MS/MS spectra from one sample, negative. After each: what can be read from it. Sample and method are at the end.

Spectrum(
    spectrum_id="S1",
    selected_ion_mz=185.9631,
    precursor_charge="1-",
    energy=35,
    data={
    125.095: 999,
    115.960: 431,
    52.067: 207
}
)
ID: Reads as inorganic or metal-containing ion. A better scan would help confirm this. (p = 0.78). Retention time: 920 s.

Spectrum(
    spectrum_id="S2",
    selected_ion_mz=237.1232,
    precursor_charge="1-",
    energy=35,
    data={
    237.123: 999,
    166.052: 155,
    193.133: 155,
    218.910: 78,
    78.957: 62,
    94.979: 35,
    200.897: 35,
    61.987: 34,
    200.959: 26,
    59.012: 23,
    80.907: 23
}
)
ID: Best ion formula, uncertain: C12H17N2O3-. A better scan would help confirm this. Retention time: 924 s.

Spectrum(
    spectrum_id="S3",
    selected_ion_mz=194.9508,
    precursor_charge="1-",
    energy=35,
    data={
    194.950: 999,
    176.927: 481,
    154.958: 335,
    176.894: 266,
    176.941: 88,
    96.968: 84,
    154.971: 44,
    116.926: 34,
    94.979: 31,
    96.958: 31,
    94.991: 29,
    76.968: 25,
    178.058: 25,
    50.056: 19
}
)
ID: Reads as inorganic or metal-containing ion. (p = 0.80) The spectrum may be mixed. Retention time: 924 s.

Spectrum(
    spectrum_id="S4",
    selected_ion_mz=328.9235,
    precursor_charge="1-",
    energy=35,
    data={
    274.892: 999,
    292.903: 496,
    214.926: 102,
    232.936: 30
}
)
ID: Reads as inorganic or metal-containing ion. (p = 0.80). Retention time: 927 s.

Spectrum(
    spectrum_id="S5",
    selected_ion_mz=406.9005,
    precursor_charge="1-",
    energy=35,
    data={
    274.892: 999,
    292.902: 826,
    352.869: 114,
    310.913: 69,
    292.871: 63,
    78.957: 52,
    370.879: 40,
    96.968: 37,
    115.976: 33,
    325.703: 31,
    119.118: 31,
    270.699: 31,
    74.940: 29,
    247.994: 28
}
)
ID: Reads as inorganic or metal-containing ion. (p = 0.80). Retention time: 931 s.

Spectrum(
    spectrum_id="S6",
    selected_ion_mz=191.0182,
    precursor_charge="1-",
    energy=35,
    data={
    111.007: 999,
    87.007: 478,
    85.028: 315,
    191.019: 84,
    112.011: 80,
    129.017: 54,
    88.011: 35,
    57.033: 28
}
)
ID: Ion formula C6H7O7-; adduct and structure open. A better scan would help confirm this. Much of the strong signal is not assigned to this ion. Retention time: 934 s.

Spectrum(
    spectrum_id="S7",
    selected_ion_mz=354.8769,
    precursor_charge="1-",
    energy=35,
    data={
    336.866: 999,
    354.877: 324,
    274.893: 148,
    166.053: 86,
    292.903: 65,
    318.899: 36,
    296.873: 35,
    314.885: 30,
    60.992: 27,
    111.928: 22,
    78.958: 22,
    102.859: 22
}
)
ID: Reads as inorganic or metal-containing ion. (p = 0.80). Retention time: 934 s.

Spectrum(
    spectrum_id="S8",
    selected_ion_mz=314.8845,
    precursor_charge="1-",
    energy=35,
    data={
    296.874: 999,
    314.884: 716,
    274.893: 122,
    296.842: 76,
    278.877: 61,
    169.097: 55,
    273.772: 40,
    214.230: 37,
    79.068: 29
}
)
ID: Reads as inorganic or metal-containing ion. A better scan would help confirm this. (p = 0.78). Retention time: 938 s.

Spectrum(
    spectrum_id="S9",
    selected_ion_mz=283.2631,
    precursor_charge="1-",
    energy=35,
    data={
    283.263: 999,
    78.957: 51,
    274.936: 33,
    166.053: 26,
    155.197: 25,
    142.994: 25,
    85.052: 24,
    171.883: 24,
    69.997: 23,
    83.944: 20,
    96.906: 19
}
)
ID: Best ion formula, uncertain: C18H35O2-. Retention time: 938 s.

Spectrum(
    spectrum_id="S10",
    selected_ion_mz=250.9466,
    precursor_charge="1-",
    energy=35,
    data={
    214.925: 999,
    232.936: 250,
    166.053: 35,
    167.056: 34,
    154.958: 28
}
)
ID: Reads as inorganic or metal-containing ion. (p = 0.80). Retention time: 941 s.

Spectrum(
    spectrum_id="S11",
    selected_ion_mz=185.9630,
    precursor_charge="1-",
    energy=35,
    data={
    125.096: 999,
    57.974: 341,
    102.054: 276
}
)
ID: Reads as inorganic or metal-containing ion. A better scan would help confirm this. (p = 0.78). Retention time: 945 s.

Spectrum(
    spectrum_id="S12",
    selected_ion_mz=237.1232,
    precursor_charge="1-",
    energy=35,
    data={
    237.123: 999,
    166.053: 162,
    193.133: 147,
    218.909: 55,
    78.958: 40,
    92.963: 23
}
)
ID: Best ion formula, uncertain: C12H17N2O3-. A better scan would help confirm this. Retention time: 948 s.

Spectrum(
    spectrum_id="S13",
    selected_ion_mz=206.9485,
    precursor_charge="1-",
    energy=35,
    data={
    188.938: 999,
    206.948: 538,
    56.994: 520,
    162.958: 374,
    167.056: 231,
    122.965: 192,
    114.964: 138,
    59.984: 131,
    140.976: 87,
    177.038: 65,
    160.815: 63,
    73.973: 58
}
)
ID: Reads as inorganic or metal-containing ion. (p = 0.80). Retention time: 948 s.

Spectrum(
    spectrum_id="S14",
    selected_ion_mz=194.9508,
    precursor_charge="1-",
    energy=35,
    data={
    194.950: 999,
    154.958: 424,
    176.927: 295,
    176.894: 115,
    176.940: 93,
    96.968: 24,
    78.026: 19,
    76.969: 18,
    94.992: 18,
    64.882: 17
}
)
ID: Reads as inorganic or metal-containing ion. (p = 0.80). Retention time: 948 s.

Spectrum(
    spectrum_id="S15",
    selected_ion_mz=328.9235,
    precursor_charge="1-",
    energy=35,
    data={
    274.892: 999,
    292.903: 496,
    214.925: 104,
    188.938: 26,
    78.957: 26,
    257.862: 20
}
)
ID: Reads as inorganic or metal-containing ion. (p = 0.80). Retention time: 952 s.

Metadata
Organism: Mus musculus
Instrument: Thermo Q Exactive Orbitrap
Preparation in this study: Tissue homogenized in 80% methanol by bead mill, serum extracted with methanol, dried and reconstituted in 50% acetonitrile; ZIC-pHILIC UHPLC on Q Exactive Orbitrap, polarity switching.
This injection: treatment: 13C-glucose infusion of dam for 3 hours; time: embryonic day 12; genotype: Akita diabetic dam; health: diabetic pregnancy (hyperglycemic); material: maternal serum
Title: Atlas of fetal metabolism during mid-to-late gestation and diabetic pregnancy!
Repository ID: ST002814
